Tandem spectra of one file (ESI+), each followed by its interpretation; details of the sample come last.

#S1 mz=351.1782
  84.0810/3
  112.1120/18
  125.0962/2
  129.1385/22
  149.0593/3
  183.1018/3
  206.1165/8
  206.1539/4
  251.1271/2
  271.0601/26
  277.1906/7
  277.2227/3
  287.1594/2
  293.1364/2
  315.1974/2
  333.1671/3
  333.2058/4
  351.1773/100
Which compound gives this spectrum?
Best ion formula, uncertain: C17H28NaO6+. This scan alone may not settle the call. Eluted at 3.1 min.

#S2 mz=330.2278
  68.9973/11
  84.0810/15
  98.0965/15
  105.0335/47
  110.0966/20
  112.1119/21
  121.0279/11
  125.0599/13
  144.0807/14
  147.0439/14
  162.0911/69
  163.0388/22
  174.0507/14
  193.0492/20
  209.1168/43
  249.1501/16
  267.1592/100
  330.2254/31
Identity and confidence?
Best ion formula, uncertain: C17H32NO5+. Confidence 0.67. Eluted at 3.2 min.
Annotated peaks: 68.9973 C3HO2+ | 105.0335 C7H5O+ | 121.0279 C7H5O2+ | 125.0599 C7H9O2+ | 147.0439 C9H7O2+ | 162.0911 C10H12NO+ | 163.0388 C9H7O3+ | 267.1592 C15H23O4+ | 330.2254 C17H32NO5+ precursor

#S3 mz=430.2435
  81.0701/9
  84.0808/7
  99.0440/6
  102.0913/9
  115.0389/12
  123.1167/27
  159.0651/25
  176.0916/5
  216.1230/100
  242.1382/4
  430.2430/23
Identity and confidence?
[M+H]+ of C21H35NO8, probably COC(=O)CCC(=O)OCCN1C(C)(C)CC(OC(=O)CCC(=O)OC)CC1(C)C. Confidence 0.77. Eluted at 3.2 min.
Structure candidates for C21H35NO8 [M+H]+, most likely first: COC(=O)CCC(=O)OCCN1C(C)(C)CC(OC(=O)CCC(=O)OC)CC1(C)C, p=0.77 | not listed, p=0.23
Annotated peaks: 81.0701 C6H9+ | 84.0808 C5H10N+ tetrahydropyridinium (piperidine type) | 99.0440 C5H7O2+ | 102.0913 C5H12NO+ | 115.0389 C5H7O3+ from *C(=O)CCC(=O)OC | 123.1167 C9H15+ | 159.0651 C7H11O4+ from *CCOC(=O)CCC(=O)OC | 176.0916 C7H14NO4+ | 216.1230 C10H18NO4+ | 242.1382 C12H20NO4+ | 430.2430 C21H36NO8+ precursor

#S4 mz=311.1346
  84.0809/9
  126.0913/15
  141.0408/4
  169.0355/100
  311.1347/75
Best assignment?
Tentative formulas, best first: C13H19N4O5+ 0.60. Top candidate: [M+H]+ of C13H18N4O5. Under C13H19N4O5+: assigned ions: 169.0355 C5H5N4O3+, 126.0913 C7H12NO+, 84.0809 C5H10N+. Eluted at 3.2 min.

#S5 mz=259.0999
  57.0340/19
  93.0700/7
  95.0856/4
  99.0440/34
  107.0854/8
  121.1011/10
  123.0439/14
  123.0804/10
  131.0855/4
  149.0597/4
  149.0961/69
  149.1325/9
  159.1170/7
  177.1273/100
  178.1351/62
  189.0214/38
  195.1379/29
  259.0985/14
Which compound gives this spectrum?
Best ion formula, uncertain: C12H19O4S+. Confidence 0.87. Eluted at 3.3 min.
Annotated peaks: 57.0340 C3H5O+ | 93.0700 C7H9+ | 99.0440 C5H7O2+ | 107.0854 C8H11+ | 121.1011 C9H13+ | 123.0439 C7H7O2+ | 123.0804 C8H11O+ | 149.0961 C10H13O+ | 149.1325 C11H17+ | 159.1170 C12H15+ | 177.1273 C12H17O+ | 178.1351 C12H18O+• | 189.0214 C7H9O4S+ | 195.1379 C12H19O2+ | 259.0985 C12H19O4S+ precursor

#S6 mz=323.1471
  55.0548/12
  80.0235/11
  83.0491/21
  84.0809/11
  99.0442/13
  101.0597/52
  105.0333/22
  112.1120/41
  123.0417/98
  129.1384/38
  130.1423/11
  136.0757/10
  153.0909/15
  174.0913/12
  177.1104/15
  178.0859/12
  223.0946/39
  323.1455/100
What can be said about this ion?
By mass alone: 136.0757 C8H10NO+, 129.1384 C7H17N2+, 112.1120 C7H14N+, 101.0597 C5H9O2+, 99.0442 C5H7O2+, 84.0809 C5H10N+, 83.0491 C5H7O+, 55.0548 C4H7+. Eluted at 3.3 min.

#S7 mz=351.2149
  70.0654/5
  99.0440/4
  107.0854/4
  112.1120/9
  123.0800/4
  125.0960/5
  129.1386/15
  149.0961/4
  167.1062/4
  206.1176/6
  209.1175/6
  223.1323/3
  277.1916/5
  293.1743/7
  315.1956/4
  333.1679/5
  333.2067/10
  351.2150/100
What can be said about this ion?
By mass alone: 149.0961 C10H13O+, 129.1386 C7H17N2+, 125.0960 C8H13O+, 123.0800 C8H11O+, 112.1120 C7H14N+, 107.0854 C8H11+, 99.0440 C5H7O2+, 70.0654 C4H8N+. Eluted at 3.3 min.

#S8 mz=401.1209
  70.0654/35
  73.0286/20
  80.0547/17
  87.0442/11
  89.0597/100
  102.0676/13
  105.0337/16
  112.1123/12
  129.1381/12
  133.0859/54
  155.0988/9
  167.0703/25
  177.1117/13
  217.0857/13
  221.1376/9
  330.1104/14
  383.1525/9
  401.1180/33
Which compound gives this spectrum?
By mass alone: 167.0703 C9H11O3+, 133.0859 C6H13O3+, 129.1381 C7H17N2+, 112.1123 C7H14N+, 89.0597 C4H9O2+, 87.0442 C4H7O2+, 73.0286 C3H5O2+, 70.0654 C4H8N+. Eluted at 3.3 min.

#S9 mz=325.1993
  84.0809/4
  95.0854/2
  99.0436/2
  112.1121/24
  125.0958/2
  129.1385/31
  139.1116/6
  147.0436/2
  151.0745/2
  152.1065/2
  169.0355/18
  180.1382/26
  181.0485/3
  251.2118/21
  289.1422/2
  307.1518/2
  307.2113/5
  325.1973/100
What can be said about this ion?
Tentative formulas, best first: C14H25N6O3+ 0.26. By mass alone: 152.1065 C9H14NO+, 139.1116 C9H15O+, 129.1385 C7H17N2+, 125.0958 C8H13O+, 112.1121 C7H14N+, 99.0436 C5H7O2+, 95.0854 C7H11+, 84.0809 C5H10N+. Eluted at 3.3 min.

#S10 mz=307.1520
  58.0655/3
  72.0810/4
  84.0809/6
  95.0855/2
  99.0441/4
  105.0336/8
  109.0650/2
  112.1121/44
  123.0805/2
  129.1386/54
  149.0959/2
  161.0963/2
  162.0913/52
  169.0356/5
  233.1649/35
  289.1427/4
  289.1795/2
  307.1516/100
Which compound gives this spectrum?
By mass alone: 129.1386 C7H17N2+, 112.1121 C7H14N+, 99.0441 C5H7O2+, 84.0809 C5H10N+, 72.0810 C4H10N+, 58.0655 C3H8N+. Eluted at 3.3 min.

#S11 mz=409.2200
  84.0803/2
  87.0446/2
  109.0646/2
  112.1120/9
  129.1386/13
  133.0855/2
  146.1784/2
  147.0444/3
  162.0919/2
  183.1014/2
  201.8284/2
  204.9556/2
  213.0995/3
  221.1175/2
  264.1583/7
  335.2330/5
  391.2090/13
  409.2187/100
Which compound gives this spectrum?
Precursor loses H2O to 391.2090. By mass alone: 133.0855 C6H13O3+, 129.1386 C7H17N2+, 112.1120 C7H14N+, 109.0646 C7H9O+, 87.0446 C4H7O2+, 84.0803 C5H10N+. Eluted at 3.3 min.

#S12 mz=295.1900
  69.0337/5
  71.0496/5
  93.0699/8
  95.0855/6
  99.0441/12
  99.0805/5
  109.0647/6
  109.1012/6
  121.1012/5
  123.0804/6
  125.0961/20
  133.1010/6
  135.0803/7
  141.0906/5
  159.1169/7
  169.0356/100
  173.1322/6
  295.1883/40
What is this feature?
C17H27O4+; most likely C17H26O4 as [M+H]+. No structure assigned. Eluted at 3.4 min.

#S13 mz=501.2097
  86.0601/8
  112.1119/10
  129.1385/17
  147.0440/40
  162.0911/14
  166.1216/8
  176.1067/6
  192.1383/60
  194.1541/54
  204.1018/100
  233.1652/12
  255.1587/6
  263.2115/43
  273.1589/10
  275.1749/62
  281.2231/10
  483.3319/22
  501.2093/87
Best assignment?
By mass alone: 129.1385 C7H17N2+, 112.1119 C7H14N+, 86.0601 C4H8NO+. Eluted at 3.4 min.

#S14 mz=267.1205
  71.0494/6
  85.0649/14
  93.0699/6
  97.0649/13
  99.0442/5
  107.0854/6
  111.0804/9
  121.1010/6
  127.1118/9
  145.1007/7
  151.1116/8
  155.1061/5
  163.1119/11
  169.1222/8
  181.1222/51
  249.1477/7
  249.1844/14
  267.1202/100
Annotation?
Best ion formula, uncertain: C12H20NaO5+. This scan alone may not settle the call. Confidence 0.78. Eluted at 3.4 min.
Annotated peaks: 71.0494 C4H7O+ | 85.0649 C5H9O+ | 93.0699 C7H9+ | 97.0649 C6H9O+ | 99.0442 C5H7O2+ | 107.0854 C8H11+ | 111.0804 C7H11O+ | 121.1010 C9H13+ | 127.1118 C8H15O+ | 145.1007 C11H13+ | 151.1116 C10H15O+ | 155.1061 C9H15O2+ | 163.1119 C11H15O+ | 169.1222 C10H17O2+ | 181.1222 C11H17O2+ | 267.1202 C12H20NaO5+ precursor

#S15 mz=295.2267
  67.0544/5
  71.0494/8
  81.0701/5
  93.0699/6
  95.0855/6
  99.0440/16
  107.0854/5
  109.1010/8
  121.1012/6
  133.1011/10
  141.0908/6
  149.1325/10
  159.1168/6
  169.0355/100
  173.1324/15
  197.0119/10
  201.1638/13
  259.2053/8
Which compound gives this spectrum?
The ion is C18H31O3+. This scan alone may not settle the call. Much of the strong signal is not assigned to this ion. Eluted at 3.4 min.

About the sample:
Source given for the study: environmental samples
Mass spectrometer: Q Exactive
Study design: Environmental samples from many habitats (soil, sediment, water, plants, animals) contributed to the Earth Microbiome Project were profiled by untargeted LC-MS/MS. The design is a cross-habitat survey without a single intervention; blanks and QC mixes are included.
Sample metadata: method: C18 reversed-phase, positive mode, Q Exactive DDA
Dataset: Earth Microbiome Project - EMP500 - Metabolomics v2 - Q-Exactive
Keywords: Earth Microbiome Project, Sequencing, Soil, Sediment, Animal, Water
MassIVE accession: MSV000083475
